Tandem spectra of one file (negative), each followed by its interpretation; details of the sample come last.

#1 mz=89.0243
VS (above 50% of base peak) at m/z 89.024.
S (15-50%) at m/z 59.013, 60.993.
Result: Likely formula C3H6O3 ([M-H]-, ion C3H5O3-). It comes off at 27.9 min.
Fragment ions: 59.013 = C2H3O2-; 60.993 = CHO3-; 89.024 = C3H5O3- precursor
Possible structures for C3H6O3 [M-H]- (probability): 3-hydroxypropionic acid, O=C(O)CCO (0.49); Dihydroxyacetone, O=C(CO)CO (0.14); oxetane-2,2-diol, OC1(O)CCO1 (0.03); none of these (0.34)

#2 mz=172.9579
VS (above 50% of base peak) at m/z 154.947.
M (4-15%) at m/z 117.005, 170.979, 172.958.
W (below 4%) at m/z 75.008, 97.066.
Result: Likely inorganic or metal-containing ion. It comes off at 27.9 min.

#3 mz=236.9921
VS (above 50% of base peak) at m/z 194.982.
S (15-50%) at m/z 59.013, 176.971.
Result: Likely inorganic or metal-containing ion. It comes off at 28.0 min.

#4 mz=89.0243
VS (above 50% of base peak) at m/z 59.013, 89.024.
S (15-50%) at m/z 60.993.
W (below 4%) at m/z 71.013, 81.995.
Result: Likely formula C3H6O3 ([M-H]-, ion C3H5O3-). It comes off at 28.0 min.
Fragment ions: 59.013 = C2H3O2-; 60.993 = CHO3-; 71.013 = C3H3O2-; 89.024 = C3H5O3- precursor
Possible structures for C3H6O3 [M-H]- (probability): 3-hydroxypropionic acid, O=C(O)CCO (0.49); Dihydroxyacetone, O=C(CO)CO (0.14); oxetane-2,2-diol, OC1(O)CCO1 (0.03); none of these (0.34)

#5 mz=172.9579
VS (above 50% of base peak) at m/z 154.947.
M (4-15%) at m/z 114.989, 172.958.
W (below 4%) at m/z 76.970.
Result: Likely inorganic or metal-containing ion. It comes off at 28.0 min.

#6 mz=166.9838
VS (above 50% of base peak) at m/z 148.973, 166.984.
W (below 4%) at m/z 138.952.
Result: Likely inorganic or metal-containing ion. It comes off at 28.1 min.

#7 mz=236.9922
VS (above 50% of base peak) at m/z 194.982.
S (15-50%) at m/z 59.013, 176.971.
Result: Likely inorganic or metal-containing ion. It comes off at 28.1 min.

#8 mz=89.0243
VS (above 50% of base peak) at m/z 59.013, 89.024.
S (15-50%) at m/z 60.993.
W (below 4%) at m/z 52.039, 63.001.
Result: Likely formula C3H6O3 ([M-H]-, ion C3H5O3-). It comes off at 28.1 min.
Fragment ions: 59.013 = C2H3O2-; 60.993 = CHO3-; 89.024 = C3H5O3- precursor
Possible structures for C3H6O3 [M-H]- (probability): 3-hydroxypropionic acid, O=C(O)CCO (0.16); Dihydroxyacetone, O=C(CO)CO (0.12); Lactic acid, CC(O)C(=O)O (0.04); monoethyl carbonate, CCOC(=O)O (0.03); none of these (0.65)

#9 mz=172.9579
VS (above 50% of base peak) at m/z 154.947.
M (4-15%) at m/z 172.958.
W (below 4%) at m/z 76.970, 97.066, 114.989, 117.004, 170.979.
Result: Likely inorganic or metal-containing ion. It comes off at 28.2 min.

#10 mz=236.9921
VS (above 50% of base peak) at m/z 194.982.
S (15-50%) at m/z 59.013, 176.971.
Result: Likely inorganic or metal-containing ion. It comes off at 28.2 min.

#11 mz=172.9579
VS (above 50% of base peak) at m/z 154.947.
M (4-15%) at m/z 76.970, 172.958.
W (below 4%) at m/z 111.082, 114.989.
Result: Likely inorganic or metal-containing ion. It comes off at 28.3 min.

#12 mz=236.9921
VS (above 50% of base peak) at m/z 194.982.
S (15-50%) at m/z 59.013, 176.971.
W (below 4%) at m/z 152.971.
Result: Likely inorganic or metal-containing ion. It comes off at 28.3 min.

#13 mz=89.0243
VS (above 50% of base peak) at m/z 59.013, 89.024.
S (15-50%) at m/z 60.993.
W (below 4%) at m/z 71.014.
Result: Likely formula C3H6O3 ([M-H]-, ion C3H5O3-). It comes off at 28.4 min.
Fragment ions: 59.013 = C2H3O2-; 60.993 = CHO3-; 71.014 = C3H3O2-; 89.024 = C3H5O3- precursor
Possible structures for C3H6O3 [M-H]- (probability): 3-hydroxypropionic acid, O=C(O)CCO (0.49); Dihydroxyacetone, O=C(CO)CO (0.14); oxetane-2,2-diol, OC1(O)CCO1 (0.03); none of these (0.34)

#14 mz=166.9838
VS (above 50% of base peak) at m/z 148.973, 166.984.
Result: Likely iron adduct ion: FeC3H11O2S-. A better scan would help confirm this. It comes off at 28.5 min.

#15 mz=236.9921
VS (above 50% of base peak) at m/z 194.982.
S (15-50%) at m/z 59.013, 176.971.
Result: Likely inorganic or metal-containing ion. It comes off at 28.5 min.

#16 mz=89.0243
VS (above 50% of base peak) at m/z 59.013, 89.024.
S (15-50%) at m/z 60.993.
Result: Likely formula C3H6O3 ([M-H]-, ion C3H5O3-). It comes off at 28.5 min.
Fragment ions: 59.013 = C2H3O2-; 60.993 = CHO3-; 89.024 = C3H5O3- precursor
Possible structures for C3H6O3 [M-H]- (probability): 3-hydroxypropionic acid, O=C(O)CCO (0.49); Dihydroxyacetone, O=C(CO)CO (0.14); oxetane-2,2-diol, OC1(O)CCO1 (0.03); none of these (0.34)

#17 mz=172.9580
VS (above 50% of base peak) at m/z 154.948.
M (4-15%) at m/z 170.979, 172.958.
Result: Likely inorganic or metal-containing ion. It comes off at 28.5 min.

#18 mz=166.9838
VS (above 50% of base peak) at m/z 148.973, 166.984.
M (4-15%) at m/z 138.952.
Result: Likely iron adduct ion: FeC3H11O2S-. A better scan would help confirm this. It comes off at 28.6 min.

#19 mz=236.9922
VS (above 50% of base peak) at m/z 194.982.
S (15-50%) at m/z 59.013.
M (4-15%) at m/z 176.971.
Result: Likely inorganic or metal-containing ion. It comes off at 28.6 min.

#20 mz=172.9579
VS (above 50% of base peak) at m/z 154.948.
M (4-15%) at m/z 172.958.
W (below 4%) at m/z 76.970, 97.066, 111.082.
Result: Likely inorganic or metal-containing ion. It comes off at 28.7 min.

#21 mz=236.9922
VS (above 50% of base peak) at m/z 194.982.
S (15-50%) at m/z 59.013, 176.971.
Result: Likely inorganic or metal-containing ion. It comes off at 28.7 min.

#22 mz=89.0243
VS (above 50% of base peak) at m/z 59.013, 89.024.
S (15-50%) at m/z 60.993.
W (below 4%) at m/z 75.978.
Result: Likely formula C3H6O3 ([M-H]-, ion C3H5O3-). A better scan would help confirm this. It comes off at 28.7 min.
Fragment ions: 59.013 = C2H3O2-; 60.993 = CHO3-; 89.024 = C3H5O3- precursor
Possible structures for C3H6O3 [M-H]- (probability): 3-hydroxypropionic acid, O=C(O)CCO (0.44); Dihydroxyacetone, O=C(CO)CO (0.12); oxetane-2,2-diol, OC1(O)CCO1 (0.03); none of these (0.41)

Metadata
Species: Mus musculus
Instrument: Thermo Exactive Plus Orbitrap
Preparation in this study: BMDMs stimulated 9 h, harvested in cold saline; three-phase chloroform/methanol/water extraction, aqueous phase dried; HILIC amide column, Q Exactive Orbitrap, positive and negative mode, data-dependent MS2.
Sample metadata: material: bone marrow-derived macrophages; method: HILIC, negative mode; genotype: wild type; treatment: medium control (no LPS, complete medium); time: 9 h
Dataset: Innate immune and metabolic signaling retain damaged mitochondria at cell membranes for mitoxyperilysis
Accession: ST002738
